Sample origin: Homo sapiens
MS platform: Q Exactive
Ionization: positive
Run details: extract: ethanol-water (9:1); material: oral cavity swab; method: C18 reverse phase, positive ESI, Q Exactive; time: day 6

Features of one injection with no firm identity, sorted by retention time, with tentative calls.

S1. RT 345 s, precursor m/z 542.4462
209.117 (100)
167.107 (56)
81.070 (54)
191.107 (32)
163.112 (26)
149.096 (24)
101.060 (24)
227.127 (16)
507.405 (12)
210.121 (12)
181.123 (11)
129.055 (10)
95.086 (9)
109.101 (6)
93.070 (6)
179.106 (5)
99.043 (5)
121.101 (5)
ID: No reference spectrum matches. No formula scored well. By mass alone: 109.101 C8H13+, 95.086 C7H11+, 93.070 C7H9+, 81.070 C6H9+.

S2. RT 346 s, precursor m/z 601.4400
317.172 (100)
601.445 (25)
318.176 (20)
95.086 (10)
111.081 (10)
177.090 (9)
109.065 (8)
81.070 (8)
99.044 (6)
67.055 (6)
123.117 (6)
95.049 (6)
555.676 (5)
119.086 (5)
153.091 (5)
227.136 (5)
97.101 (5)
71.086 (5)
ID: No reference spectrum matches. No formula scored well. By mass alone: 123.117 C9H15+, 119.086 C9H11+, 95.086 C7H11+, 81.070 C6H9+, 67.055 C5H7+.

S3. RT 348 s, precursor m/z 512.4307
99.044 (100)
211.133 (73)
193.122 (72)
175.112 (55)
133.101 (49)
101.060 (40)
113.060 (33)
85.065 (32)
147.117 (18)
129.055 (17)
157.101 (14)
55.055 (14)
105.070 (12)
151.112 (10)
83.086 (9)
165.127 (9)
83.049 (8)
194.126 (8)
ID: C30H58NO5+; most likely C30H54O5 as [M+NH4]+. No structure assigned.
Assigned peaks: m/z 55.055 C4H7+; m/z 83.049 C5H7O+; m/z 83.086 C6H11+; m/z 85.065 C5H9O+; m/z 99.044 C5H7O2+; m/z 101.060 C5H9O2+; m/z 105.070 C8H9+; m/z 113.060 C6H9O2+; m/z 129.055 C6H9O3+; m/z 147.117 C11H15+; m/z 151.112 C10H15O+; m/z 157.101 C12H13+; m/z 165.127 C11H17O+; m/z 175.112 C12H15O+; m/z 193.122 C12H17O2+; m/z 211.133 C12H19O3+

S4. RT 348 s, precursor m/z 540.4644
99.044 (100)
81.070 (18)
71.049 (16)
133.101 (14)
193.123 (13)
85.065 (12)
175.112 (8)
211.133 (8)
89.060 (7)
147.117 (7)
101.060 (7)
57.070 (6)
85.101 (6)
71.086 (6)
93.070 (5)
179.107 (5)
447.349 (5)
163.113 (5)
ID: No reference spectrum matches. Ranked ion formulas (unconfirmed): C32H62NO5+ (score 0.49, explains 96%). By mass alone: 147.117 C11H15+, 93.070 C7H9+, 89.060 C4H9O2+, 85.101 C6H13+, 81.070 C6H9+, 71.086 C5H11+, 57.070 C4H9+.

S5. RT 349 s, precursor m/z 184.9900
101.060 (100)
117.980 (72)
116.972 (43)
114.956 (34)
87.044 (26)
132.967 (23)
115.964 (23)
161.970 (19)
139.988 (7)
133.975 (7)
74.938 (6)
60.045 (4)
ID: Likely inorganic or metal-containing ion.

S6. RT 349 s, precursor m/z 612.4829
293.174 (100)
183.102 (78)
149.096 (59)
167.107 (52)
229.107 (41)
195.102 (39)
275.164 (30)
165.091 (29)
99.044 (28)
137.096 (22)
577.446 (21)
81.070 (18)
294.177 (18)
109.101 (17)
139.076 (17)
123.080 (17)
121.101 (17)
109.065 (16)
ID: Best ion formula, uncertain: C35H66NO7+.
Assigned peaks: m/z 81.070 C6H9+; m/z 99.044 C5H7O2+; m/z 109.065 C7H9O+; m/z 109.101 C8H13+; m/z 137.096 C9H13O+; m/z 139.076 C8H11O2+; m/z 165.091 C10H13O2+; m/z 167.107 C10H15O2+; m/z 183.102 C10H15O3+; m/z 195.102 C11H15O3+; m/z 229.107 C11H17O5+; m/z 275.164 C17H23O3+; m/z 293.174 C17H25O4+; m/z 577.446 C35H61O6+

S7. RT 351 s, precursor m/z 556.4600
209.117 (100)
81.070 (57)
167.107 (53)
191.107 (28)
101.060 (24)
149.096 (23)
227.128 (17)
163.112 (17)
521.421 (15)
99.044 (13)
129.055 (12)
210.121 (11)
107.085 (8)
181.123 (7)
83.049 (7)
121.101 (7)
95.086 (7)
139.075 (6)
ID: C32H62NO6+; most likely C32H58O6 as [M+NH4]+. No structure assigned.
Assigned peaks: m/z 81.070 C6H9+; m/z 83.049 C5H7O+; m/z 95.086 C7H11+; m/z 99.044 C5H7O2+; m/z 101.060 C5H9O2+; m/z 107.085 C8H11+; m/z 129.055 C6H9O3+; m/z 139.075 C8H11O2+; m/z 163.112 C11H15O+; m/z 167.107 C10H15O2+; m/z 181.123 C11H17O2+; m/z 191.107 C12H15O2+; m/z 209.117 C12H17O3+; m/z 227.128 C12H19O4+; m/z 521.421 C32H57O5+

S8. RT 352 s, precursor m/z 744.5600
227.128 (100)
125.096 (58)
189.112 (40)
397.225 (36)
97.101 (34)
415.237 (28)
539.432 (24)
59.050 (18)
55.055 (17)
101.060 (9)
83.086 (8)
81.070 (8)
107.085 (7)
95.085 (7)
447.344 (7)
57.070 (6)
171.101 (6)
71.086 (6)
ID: Best ion formula, uncertain: C41H78NO10+.
Assigned peaks: m/z 55.055 C4H7+; m/z 57.070 C4H9+; m/z 59.050 C3H7O+; m/z 71.086 C5H11+; m/z 81.070 C6H9+; m/z 83.086 C6H11+; m/z 95.085 C7H11+; m/z 97.101 C7H13+; m/z 101.060 C5H9O2+; m/z 107.085 C8H11+; m/z 171.101 C9H15O3+; m/z 189.112 C9H17O4+; m/z 227.128 C12H19O4+; m/z 539.432 C32H59O6+

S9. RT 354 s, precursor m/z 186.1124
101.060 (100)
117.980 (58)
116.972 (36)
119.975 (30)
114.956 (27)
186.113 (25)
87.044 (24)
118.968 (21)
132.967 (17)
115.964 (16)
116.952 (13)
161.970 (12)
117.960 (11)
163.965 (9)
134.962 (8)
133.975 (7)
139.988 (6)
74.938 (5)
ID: Best ion formula, uncertain: C9H16NO3+. Much of the strong signal is not assigned to this ion.

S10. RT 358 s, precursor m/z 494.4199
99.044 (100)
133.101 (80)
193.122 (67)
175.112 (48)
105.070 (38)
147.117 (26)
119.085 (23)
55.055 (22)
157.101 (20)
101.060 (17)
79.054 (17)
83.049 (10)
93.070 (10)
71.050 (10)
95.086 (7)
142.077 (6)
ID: C30H56NO4+; most likely C30H52O4 as [M+NH4]+. No structure assigned.
Assigned peaks: m/z 55.055 C4H7+; m/z 71.050 C4H7O+; m/z 79.054 C6H7+; m/z 83.049 C5H7O+; m/z 93.070 C7H9+; m/z 95.086 C7H11+; m/z 99.044 C5H7O2+; m/z 101.060 C5H9O2+; m/z 105.070 C8H9+; m/z 119.085 C9H11+; m/z 147.117 C11H15+; m/z 157.101 C12H13+; m/z 175.112 C12H15O+; m/z 193.122 C12H17O2+

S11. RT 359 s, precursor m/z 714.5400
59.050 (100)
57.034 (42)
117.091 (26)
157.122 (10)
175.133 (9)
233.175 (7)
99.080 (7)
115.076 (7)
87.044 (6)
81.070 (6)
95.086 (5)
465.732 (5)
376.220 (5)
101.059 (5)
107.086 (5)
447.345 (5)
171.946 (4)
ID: Best ion formula, uncertain: C36H76NO12+.
Assigned peaks: m/z 57.034 C3H5O+; m/z 59.050 C3H7O+; m/z 81.070 C6H9+; m/z 87.044 C4H7O2+; m/z 95.086 C7H11+; m/z 99.080 C6H11O+; m/z 101.059 C5H9O2+; m/z 107.086 C8H11+; m/z 115.076 C6H11O2+; m/z 117.091 C6H13O2+; m/z 157.122 C9H17O2+; m/z 175.133 C9H19O3+; m/z 233.175 C12H25O4+
Candidates for C36H72O12 [M+NH4]+, with the chance of each: C=CCOCC(C)OCC(C)OCC(C)OCC(C)OCC(C)OCC(C)OCC(C)OCC(C)OCC(C)OCC(C)OCC(C)O (in silico) (0.14); other (0.86)

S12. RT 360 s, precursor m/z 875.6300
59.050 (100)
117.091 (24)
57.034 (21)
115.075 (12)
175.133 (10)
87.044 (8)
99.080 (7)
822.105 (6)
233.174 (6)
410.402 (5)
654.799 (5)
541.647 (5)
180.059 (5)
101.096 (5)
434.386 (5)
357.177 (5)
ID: Best ion formula, uncertain: C50H92KO9+. This ion alone may not settle the call.
Assigned peaks: m/z 57.034 C3H5O+; m/z 59.050 C3H7O+; m/z 87.044 C4H7O2+; m/z 99.080 C6H11O+; m/z 101.096 C6H13O+; m/z 115.075 C6H11O2+; m/z 117.091 C6H13O2+; m/z 175.133 C9H19O3+; m/z 233.174 C12H25O4+

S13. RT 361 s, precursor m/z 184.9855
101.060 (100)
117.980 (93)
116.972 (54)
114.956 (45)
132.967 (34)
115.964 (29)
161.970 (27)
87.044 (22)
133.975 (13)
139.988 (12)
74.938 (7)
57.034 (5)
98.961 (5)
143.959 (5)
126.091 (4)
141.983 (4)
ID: Likely inorganic or metal-containing ion.

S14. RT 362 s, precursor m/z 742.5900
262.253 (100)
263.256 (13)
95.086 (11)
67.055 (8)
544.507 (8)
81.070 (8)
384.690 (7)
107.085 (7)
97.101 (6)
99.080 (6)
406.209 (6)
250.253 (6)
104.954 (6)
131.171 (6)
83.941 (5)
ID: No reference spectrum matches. No formula scored well. By mass alone: 107.085 C8H11+, 97.101 C7H13+, 95.086 C7H11+, 81.070 C6H9+, 67.055 C5H7+.

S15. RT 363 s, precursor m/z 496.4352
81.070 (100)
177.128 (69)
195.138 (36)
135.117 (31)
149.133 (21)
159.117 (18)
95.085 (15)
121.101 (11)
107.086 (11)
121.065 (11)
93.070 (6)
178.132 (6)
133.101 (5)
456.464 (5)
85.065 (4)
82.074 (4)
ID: Best ion formula, uncertain: C30H58NO4+.
Assigned peaks: m/z 81.070 C6H9+; m/z 85.065 C5H9O+; m/z 93.070 C7H9+; m/z 95.085 C7H11+; m/z 107.086 C8H11+; m/z 121.065 C8H9O+; m/z 135.117 C10H15+; m/z 149.133 C11H17+; m/z 159.117 C12H15+; m/z 177.128 C12H17O+; m/z 195.138 C12H19O2+

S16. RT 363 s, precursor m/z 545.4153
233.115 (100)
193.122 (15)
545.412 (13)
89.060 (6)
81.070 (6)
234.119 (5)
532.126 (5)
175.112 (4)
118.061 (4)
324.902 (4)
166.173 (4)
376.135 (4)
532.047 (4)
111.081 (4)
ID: Best ion formula, uncertain: C32H58NaO5+. A better scan would help confirm this.
Assigned peaks: m/z 81.070 C6H9+; m/z 111.081 C7H11O+; m/z 175.112 C12H15O+; m/z 193.122 C12H17O2+; m/z 233.115 C12H18NaO3+; m/z 545.412 precursor

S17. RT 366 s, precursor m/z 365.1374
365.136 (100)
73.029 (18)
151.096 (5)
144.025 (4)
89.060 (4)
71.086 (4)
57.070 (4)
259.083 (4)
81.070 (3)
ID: Best ion formula, uncertain: C20H22NaO5+. This ion alone may not settle the call.
Assigned peaks: m/z 57.070 C4H9+; m/z 71.086 C5H11+; m/z 73.029 C3H5O2+; m/z 81.070 C6H9+; m/z 151.096 C6H15O4+; m/z 365.136 precursor

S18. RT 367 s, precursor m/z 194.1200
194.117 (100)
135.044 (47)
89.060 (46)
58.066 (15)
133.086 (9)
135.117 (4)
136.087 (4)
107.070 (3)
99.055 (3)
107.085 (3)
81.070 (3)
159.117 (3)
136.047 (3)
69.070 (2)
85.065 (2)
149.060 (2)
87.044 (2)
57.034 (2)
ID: C11H16NO2+; most likely C11H15NO2 as [M+H]+. No structure assigned.
Assigned peaks: m/z 57.034 C3H5O+; m/z 58.066 C3H8N+; m/z 69.070 C5H9+; m/z 81.070 C6H9+; m/z 85.065 C5H9O+; m/z 87.044 C4H7O2+; m/z 107.085 C8H11+; m/z 135.044 C8H7O2+; m/z 135.117 C10H15+; m/z 149.060 C9H9O2+; m/z 194.117 precursor

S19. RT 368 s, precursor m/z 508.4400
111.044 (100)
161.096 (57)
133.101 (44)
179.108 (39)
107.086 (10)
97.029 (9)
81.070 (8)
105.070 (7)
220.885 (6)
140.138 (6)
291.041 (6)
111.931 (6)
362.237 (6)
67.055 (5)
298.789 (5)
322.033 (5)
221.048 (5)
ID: C31H58NO4+; most likely C31H54O4 as [M+NH4]+. No structure assigned.
Assigned peaks: m/z 67.055 C5H7+; m/z 81.070 C6H9+; m/z 97.029 C5H5O2+; m/z 105.070 C8H9+; m/z 107.086 C8H11+; m/z 111.044 C6H7O2+; m/z 161.096 C11H13O+; m/z 179.108 C11H15O2+

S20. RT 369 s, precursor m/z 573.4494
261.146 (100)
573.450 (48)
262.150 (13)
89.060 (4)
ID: Best ion formula, uncertain: C36H61O5+. A better scan would help confirm this. Much of the strong signal is not assigned to this ion.

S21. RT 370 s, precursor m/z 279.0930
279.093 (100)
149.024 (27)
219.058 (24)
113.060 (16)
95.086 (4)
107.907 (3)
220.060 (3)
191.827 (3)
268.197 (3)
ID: Ion formula C18H16OP+; adduct and structure open. A better scan would help confirm this.

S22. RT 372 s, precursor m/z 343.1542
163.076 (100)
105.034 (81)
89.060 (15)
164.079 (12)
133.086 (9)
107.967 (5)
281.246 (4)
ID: Tentatively Di(propylene glycol) dibenzoate, CC(COCC(C)OC(=O)c1ccccc1)OC(=O)c1ccccc1 (C20H22O5, [M+H]+). Likely class: Benzene and substituted derivatives.
Assigned peaks: m/z 105.034 C7H5O+; m/z 163.076 C10H11O2+
Candidates for C20H22O5 [M+H]+, with the chance of each: Di(propylene glycol) dibenzoate, CC(COCC(C)OC(=O)c1ccccc1)OC(=O)c1ccccc1 (0.60); 2-(2-benzoyloxypropoxy)propyl benzoate, CC(COC(=O)c1ccccc1)OCC(C)OC(=O)c1ccccc1 (0.11); 3-(3-benzoyloxypropoxy)propyl benzoate, O=C(OCCCOCCCOC(=O)c1ccccc1)c1ccccc1 (0.10); 2-(1-benzoyloxypropan-2-yloxy)propyl benzoate, CC(COC(=O)c1ccccc1)OC(C)COC(=O)c1ccccc1 (0.09); other (0.10)

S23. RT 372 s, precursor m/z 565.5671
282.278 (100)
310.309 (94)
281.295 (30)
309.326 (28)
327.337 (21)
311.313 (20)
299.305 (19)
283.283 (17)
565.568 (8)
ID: Likely N-[2-(hexadecanoylamino)ethyl]octadecanamide, CCCCCCCCCCCCCCCCCC(=O)NCCNC(=O)CCCCCCCCCCCCCCC or a close isomer (C36H72N2O2, [M+H]+). Likely class: Fatty Acyls.
Assigned peaks: m/z 281.295 C18H37N2+; m/z 282.278 C18H36NO+; m/z 299.305 C18H39N2O+; m/z 309.326 C20H41N2+; m/z 310.309 C20H40NO+; m/z 327.337 C20H43N2O+; m/z 565.568 precursor
Candidates for C36H72N2O2 [M+H]+, with the chance of each: N-[2-(hexadecanoylamino)ethyl]octadecanamide, CCCCCCCCCCCCCCCCCC(=O)NCCNC(=O)CCCCCCCCCCCCCCC (0.73); other (0.27)

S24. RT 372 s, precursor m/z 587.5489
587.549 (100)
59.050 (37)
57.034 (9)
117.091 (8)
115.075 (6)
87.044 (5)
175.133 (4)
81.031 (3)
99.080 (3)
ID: Likely N-[2-(hexadecanoylamino)ethyl]octadecanamide, CCCCCCCCCCCCCCCCCC(=O)NCCNC(=O)CCCCCCCCCCCCCCC or a close isomer (C36H72N2O2, [M+Na]+). Likely class: Fatty Acyls. This ion alone may not settle the call.
Assigned peaks: m/z 57.034 C3H5O+; m/z 59.050 C3H7O+; m/z 81.031 C3H6NaO+; m/z 87.044 C4H7O2+; m/z 99.080 C6H11O+; m/z 115.075 C6H11O2+; m/z 117.091 C6H13O2+; m/z 587.549 precursor

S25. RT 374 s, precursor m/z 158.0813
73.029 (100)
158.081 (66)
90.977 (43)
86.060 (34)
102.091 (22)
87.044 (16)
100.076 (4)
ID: Best ion formula, uncertain: C7H12NO3+.
Assigned peaks: m/z 73.029 C3H5O2+; m/z 86.060 C4H8NO+; m/z 87.044 C4H7O2+; m/z 100.076 C5H10NO+; m/z 102.091 C5H12NO+; m/z 158.081 precursor
